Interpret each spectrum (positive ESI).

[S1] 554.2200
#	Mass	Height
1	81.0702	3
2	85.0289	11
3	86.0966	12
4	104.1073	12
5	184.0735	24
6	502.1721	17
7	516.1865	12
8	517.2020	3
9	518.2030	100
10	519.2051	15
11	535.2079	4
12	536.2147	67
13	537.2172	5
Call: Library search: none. No formula scored well. Low-mass fragments fit 104.1073 C5H14NO+, 86.0966 C5H12N+, 85.0289 C4H5O2+. Retention 4.6 min.

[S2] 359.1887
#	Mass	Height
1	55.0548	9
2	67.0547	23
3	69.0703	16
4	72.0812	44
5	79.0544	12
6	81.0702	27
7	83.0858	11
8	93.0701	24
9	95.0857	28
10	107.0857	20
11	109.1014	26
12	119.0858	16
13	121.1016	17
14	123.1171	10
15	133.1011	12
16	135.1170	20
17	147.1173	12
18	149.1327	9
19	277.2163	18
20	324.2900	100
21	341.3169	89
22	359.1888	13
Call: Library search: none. No formula scored well. Low-mass fragments fit 149.1327 C11H17+, 147.1173 C11H15+, 135.1170 C10H15+, 133.1011 C10H13+, 123.1171 C9H15+, 121.1016 C9H13+, 119.0858 C9H11+, 109.1014 C8H13+, 107.0857 C8H11+, 95.0857 C7H11+, 93.0701 C7H9+, 83.0858 C6H11+, 81.0702 C6H9+, 79.0544 C6H7+, 72.0812 C4H10N+, 69.0703 C5H9+, 67.0547 C5H7+, 55.0548 C4H7+. Retention 4.6 min.

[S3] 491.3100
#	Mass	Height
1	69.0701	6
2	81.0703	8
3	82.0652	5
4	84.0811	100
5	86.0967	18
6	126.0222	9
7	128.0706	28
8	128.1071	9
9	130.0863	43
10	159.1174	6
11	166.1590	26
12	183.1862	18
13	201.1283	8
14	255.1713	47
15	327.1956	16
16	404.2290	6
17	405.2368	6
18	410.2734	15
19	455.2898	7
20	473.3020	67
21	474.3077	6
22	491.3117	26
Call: Ion formula probably C27H43N2O6+. Estimated probability 0.77. Retention 4.6 min.
Annotated peaks: 69.0701 C5H9+ | 81.0703 C6H9+ | 82.0652 C5H8N+ | 84.0811 C5H10N+ | 86.0967 C5H12N+ | 128.0706 C6H10NO2+ | 128.1071 C7H14NO+ | 130.0863 C6H12NO2+ | 159.1174 C12H15+ | 166.1590 C11H20N+ | 183.1862 C11H23N2+ | 201.1283 C14H17O+ | 255.1713 C13H23N2O3+ | 327.1956 C21H27O3+ | 455.2898 C27H39N2O4+ (2 H2O lost) | 473.3020 C27H41N2O5+ (H2O lost) | 491.3117 C27H43N2O6+ (precursor)

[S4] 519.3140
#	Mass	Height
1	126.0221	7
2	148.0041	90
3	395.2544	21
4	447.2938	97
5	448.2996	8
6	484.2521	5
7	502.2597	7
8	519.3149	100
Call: Ion formula probably C24H48NaO10+. A better scan would help confirm this. Retention 4.6 min.

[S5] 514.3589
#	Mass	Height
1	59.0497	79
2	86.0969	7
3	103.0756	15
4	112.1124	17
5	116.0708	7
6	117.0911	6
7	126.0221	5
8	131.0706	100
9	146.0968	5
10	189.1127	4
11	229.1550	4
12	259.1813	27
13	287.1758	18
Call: Likely formula C24H48O10 ([M+NH4]+, ion C24H52NO10+). Estimated probability 0.82. Retention 4.6 min.
Possible structures for C24H48O10 [M+NH4]+ (probability): CC(O)COC(C)COC(C)COC(C)COC(C)COC(C)COC(C)COC(C)C(=O)O (in silico) 0.12 | CC(O)COC(C)COC(C)COC(C)COC(C)COC(C)COC(C)COCCC(=O)O 0.05 | CC(O)COC(C)COC(C)COC(C)C(=O)OC(C)COC(C)COC(C)COC(C)CO 0.03 | none of these 0.80
Annotated peaks: 59.0497 C3H7O+ | 103.0756 C5H11O2+ | 117.0911 C6H13O2+ | 131.0706 C6H11O3+

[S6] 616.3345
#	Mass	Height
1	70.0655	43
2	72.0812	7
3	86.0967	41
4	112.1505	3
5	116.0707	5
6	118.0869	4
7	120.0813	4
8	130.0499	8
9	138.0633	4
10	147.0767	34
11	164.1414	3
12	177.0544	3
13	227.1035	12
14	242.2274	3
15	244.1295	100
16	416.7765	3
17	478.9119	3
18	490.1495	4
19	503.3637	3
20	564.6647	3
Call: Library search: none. No formula scored well. Low-mass fragments fit 147.0767 C5H11N2O3+, 130.0499 C5H8NO3+, 86.0967 C5H12N+, 72.0812 C4H10N+, 70.0655 C4H8N+. Commonly read as 86.0967 (leucine or isoleucine immonium), 70.0655 (proline immonium), though other structures fit. Retention 4.6 min.

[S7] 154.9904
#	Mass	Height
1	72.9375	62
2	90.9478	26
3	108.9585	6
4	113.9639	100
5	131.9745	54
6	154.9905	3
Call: Likely inorganic or metal-containing ion. Estimated probability 0.80. Retention 4.6 min.

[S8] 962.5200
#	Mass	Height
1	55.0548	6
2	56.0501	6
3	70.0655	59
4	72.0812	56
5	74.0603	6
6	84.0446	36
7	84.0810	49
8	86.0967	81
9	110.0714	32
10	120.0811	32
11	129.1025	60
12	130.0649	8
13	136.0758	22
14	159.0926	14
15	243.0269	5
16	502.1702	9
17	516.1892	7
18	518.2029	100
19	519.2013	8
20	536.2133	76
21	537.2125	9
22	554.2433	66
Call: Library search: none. No formula scored well. Low-mass fragments fit 136.0758 C8H10NO+, 130.0649 C9H8N+, 129.1025 C6H13N2O+, 120.0811 C8H10N+, 110.0714 C5H8N3+, 86.0967 C5H12N+, 84.0810 C5H10N+, 84.0446 C4H6NO+, 74.0603 C3H8NO+, 72.0812 C4H10N+, 70.0655 C4H8N+, 56.0501 C3H6N+, 55.0548 C4H7+. Commonly read as 136.0758 (tyrosine immonium), 120.0811 (phenylalanine immonium), 110.0714 (histidine immonium), though other structures fit. Retention 4.6 min.

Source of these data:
Organism: Mus musculus
MS platform: Q Exactive
Method: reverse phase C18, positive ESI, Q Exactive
Extract: methanol-water (1:1)
Study: ABX 3D Mouse Plates 1-16
Keywords: 3DMouse
Accession: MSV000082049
